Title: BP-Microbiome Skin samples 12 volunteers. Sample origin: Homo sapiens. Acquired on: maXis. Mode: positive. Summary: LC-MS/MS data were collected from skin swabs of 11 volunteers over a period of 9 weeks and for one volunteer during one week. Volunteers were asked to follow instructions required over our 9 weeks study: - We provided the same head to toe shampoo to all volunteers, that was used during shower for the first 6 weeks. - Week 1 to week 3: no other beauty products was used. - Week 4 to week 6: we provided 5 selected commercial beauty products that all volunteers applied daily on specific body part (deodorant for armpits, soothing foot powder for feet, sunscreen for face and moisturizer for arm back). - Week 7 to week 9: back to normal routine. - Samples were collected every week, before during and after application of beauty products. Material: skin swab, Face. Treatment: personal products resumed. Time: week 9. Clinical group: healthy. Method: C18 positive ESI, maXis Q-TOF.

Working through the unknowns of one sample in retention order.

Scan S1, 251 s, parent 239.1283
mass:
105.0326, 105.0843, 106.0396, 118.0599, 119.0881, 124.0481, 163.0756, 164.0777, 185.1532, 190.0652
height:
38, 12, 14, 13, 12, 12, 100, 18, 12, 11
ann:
C7H5O+, -, -, -, -, -, C10H11O2+, -, -, -
Call: C13H19O4+; most likely C13H18O4 as [M+H]+. No structure assigned. A better scan would help confirm this.
Structure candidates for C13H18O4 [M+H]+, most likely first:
- 17% 1-(2-hydroxypropoxy)propan-2-yl benzoate, CC(O)COCC(C)OC(=O)c1ccccc1
- 8% 1-(1-hydroxypropan-2-yloxy)propan-2-yl benzoate, CC(CO)OCC(C)OC(=O)c1ccccc1
- 8% 2-(2-hydroxypropoxy)propyl benzoate, CC(O)COC(C)COC(=O)c1ccccc1
- 5% 3-(3-hydroxypropoxy)propyl benzoate, O=C(OCCCOCCCO)c1ccccc1
- 4% 2-(1-hydroxypropan-2-yloxy)propyl benzoate, CC(CO)OC(C)COC(=O)c1ccccc1
- 58% not listed

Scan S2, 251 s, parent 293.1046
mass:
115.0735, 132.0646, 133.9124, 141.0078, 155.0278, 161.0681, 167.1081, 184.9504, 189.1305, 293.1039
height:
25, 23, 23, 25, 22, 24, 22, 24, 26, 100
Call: Composition C15H18ClN2O2+; not identified further. Much of the strong signal is not assigned to this ion.

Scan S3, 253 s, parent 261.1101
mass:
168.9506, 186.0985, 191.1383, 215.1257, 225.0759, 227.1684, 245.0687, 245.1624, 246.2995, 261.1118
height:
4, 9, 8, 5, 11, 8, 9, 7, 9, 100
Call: Tentative composition C13H18NaO4+. A better scan would help confirm this.

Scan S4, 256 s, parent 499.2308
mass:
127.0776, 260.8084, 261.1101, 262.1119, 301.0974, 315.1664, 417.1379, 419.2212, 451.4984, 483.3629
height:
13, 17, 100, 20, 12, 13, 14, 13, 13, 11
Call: Composition C26H36NaO8+; not identified further. Another ion of the same compound would help confirm this.

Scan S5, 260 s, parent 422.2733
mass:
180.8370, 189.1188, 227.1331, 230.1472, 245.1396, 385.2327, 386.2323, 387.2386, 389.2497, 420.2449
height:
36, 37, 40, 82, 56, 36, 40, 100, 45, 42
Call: Composition C20H40NO8+; not identified further. A better scan would help confirm this. Much of the strong signal is not assigned to this ion.

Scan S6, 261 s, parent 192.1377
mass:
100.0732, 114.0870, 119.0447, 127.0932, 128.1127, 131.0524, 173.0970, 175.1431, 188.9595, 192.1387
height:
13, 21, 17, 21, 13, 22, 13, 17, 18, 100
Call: Composition C12H18NO+; not identified further. A better scan would help confirm this. Much of the strong signal is not assigned to this ion.

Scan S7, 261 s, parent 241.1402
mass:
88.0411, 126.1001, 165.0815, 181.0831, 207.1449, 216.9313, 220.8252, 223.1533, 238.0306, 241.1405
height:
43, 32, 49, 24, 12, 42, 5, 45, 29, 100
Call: Composition C11H22NaO4+; not identified further. Another ion of the same compound would help confirm this. Much of the strong signal is not assigned to this ion.

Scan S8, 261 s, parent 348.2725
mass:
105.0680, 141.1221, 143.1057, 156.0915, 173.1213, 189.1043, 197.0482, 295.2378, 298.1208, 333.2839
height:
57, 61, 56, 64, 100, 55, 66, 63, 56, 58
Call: Tentative composition C18H38NO5+. A better scan would help confirm this. Much of the strong signal is not assigned to this ion.

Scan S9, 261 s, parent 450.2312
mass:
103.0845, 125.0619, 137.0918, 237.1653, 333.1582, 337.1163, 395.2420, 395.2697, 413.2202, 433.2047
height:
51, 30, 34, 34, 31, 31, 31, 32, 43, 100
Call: Tentative composition C20H36NO10+. A better scan would help confirm this.

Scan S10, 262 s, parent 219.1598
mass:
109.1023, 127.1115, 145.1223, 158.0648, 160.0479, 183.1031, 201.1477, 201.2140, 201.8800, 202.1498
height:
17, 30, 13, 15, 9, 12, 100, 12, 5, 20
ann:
C8H13+, C8H15O+, C8H17O2+, -, -, -, C11H21O3+, -, -, -
Call: Tentatively the lipid MG 8:0 (C11H22O4, [M+H]+).

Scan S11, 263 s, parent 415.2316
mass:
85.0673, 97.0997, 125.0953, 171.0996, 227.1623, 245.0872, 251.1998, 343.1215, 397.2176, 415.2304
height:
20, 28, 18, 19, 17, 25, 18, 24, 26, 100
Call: Tentative composition C21H35O8+. Possibly formed in the source.

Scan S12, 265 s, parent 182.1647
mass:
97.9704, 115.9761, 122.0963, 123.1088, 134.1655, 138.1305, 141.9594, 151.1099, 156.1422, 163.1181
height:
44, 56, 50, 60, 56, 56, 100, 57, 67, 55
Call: Tentative composition C10H20N3+. A better scan would help confirm this. Much of the strong signal is not assigned to this ion.

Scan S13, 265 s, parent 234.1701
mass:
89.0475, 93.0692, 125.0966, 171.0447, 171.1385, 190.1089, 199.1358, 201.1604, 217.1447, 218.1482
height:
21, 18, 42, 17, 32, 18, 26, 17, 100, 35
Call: Tentative composition C11H24NO4+.

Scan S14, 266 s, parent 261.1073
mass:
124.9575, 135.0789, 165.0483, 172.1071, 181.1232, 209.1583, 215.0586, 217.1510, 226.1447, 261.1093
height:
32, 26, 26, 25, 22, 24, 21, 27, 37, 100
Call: Tentative composition C13H18NaO4+. A better scan would help confirm this.

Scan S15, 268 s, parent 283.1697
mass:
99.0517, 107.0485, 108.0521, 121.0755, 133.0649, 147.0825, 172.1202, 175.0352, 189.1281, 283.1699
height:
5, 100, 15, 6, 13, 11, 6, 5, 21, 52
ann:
-, C7H7O+, -, -, C9H9O+, -, -, -, C13H17O+, precursor
Call: Tentative composition C19H23O2+. A better scan would help confirm this.

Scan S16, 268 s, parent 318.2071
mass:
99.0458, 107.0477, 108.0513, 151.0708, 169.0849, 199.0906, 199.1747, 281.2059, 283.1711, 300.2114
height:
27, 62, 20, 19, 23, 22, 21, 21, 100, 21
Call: Tentative composition C19H28NO3+. Much of the strong signal is not assigned to this ion.

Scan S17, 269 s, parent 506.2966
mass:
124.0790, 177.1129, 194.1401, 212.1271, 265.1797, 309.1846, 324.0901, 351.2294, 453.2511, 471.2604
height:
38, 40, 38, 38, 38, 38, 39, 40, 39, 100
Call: Precursor loses H2O + NH3 to 471.2604. Formula: undetermined. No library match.

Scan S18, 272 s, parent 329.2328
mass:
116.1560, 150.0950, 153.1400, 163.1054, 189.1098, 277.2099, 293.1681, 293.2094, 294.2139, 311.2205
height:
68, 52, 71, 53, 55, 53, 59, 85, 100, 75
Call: Tentative composition C18H33O5+. A better scan would help confirm this. Much of the strong signal is not assigned to this ion.

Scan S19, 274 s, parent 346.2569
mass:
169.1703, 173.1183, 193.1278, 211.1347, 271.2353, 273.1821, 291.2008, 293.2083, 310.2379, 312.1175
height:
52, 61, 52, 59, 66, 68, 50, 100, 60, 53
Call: Tentative composition C18H36NO5+. A better scan would help confirm this. Much of the strong signal is not assigned to this ion.

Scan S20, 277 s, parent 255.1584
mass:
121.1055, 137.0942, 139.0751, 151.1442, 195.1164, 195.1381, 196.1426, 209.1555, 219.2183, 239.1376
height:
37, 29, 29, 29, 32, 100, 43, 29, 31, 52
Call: Tentative composition C14H23O4+. A better scan would help confirm this. Much of the strong signal is not assigned to this ion.

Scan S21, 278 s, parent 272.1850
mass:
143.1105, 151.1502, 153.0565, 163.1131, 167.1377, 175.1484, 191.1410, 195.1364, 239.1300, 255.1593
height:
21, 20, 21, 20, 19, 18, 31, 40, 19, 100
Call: Tentative composition C14H26NO4+. A better scan would help confirm this. Much of the strong signal is not assigned to this ion.

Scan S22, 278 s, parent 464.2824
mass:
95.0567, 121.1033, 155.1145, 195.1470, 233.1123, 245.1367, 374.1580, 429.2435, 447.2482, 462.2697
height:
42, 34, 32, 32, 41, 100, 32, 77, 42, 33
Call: Precursor loses H2O + NH3 to 429.2435. Formula: undetermined. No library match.

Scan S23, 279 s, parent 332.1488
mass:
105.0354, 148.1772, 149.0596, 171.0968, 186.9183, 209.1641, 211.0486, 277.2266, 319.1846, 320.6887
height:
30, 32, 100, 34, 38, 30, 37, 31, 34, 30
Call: Tentative composition C18H22NO5+. Much of the strong signal is not assigned to this ion.

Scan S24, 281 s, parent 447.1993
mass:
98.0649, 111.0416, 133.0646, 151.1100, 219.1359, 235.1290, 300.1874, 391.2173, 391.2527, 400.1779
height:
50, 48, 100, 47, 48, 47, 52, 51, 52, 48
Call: Tentative composition C24H31O8+. A better scan would help confirm this. Much of the strong signal is not assigned to this ion.

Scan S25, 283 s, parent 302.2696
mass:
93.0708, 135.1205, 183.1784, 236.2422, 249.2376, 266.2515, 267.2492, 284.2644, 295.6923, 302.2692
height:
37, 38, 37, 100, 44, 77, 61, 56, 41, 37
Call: Composition C17H36NO3+; not identified further. A better scan would help confirm this. Much of the strong signal is not assigned to this ion.

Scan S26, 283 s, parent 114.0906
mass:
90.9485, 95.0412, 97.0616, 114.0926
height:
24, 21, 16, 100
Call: Composition C6H12NO+; not identified further. A better scan would help confirm this.

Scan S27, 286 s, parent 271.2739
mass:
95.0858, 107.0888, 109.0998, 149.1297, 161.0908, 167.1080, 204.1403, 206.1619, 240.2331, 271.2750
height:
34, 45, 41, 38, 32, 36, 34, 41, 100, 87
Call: Tentative composition C16H35N2O+. A better scan would help confirm this. Much of the strong signal is not assigned to this ion.

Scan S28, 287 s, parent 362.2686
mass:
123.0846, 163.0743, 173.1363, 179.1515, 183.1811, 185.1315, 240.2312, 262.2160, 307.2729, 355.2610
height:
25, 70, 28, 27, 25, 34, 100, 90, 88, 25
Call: Tentative composition C22H36NO3+. Much of the strong signal is not assigned to this ion.

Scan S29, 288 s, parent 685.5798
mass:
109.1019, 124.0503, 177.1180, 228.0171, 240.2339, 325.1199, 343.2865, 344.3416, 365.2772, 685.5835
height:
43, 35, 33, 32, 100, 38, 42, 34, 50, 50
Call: Tentative composition C38H77N4O6+. A better scan would help confirm this.

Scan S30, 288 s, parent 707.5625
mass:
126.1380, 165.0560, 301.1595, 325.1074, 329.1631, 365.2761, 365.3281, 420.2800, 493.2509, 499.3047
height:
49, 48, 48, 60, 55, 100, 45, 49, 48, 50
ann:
-, -, -, -, -, -, -, C21H39N3NaO4+, -, -
Call: Tentative composition C38H76N4NaO6+. A better scan would help confirm this.

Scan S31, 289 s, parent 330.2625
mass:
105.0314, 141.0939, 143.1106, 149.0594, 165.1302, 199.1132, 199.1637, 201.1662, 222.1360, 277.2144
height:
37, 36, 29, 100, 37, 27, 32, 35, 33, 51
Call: Tentative composition C18H36NO4+. A better scan would help confirm this. Much of the strong signal is not assigned to this ion.

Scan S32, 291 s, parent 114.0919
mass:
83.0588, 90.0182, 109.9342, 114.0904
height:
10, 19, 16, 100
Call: Tentative composition C6H12NO+. A better scan would help confirm this.

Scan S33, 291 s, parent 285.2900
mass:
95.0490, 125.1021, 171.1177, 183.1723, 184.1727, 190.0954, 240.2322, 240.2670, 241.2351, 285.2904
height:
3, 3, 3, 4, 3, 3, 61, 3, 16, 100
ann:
C6H7O+, -, -, -, -, -, C15H30NO+, C16H34N+, -, precursor
Call: Tentative composition C17H37N2O+.
Structure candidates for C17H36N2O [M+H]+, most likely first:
- 16% N-[3-(Dimethylamino)propyl]dodecanamide, CCCCCCCCCCCC(=O)NCCCN(C)C
- 11% N-[2-(dimethylamino)ethyl]tridecanamide, CCCCCCCCCCCCC(=O)NCCN(C)C
- 5% N-[3-(ethylamino)propyl]dodecanamide, CCCCCCCCCCCC(=O)NCCCNCC
- 68% not listed

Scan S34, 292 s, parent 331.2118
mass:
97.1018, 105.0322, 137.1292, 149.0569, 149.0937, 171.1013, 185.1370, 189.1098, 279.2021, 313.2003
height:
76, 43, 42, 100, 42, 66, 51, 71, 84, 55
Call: Precursor loses H2O to 313.2003. Low-mass fragments fit 97.1018 C7H13+. Formula: undetermined. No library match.
